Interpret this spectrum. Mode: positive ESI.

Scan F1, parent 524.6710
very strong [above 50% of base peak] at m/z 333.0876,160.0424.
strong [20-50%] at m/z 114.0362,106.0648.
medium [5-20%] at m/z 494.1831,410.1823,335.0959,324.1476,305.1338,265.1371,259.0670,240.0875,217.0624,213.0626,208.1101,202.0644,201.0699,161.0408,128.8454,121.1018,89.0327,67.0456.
Small ions: 121.1018 C9H13+, 106.0648 C7H8N+. Formula: undetermined. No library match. It comes off at 5.5 min.

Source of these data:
Species: Mus musculus
Instrument: maXis
Health: healthy
Genotype: germ free
Method: extraction ethanol-water (9:1); C18 positive ESI
Extract: ethanol-water (9:1)
Sex: female
Dataset: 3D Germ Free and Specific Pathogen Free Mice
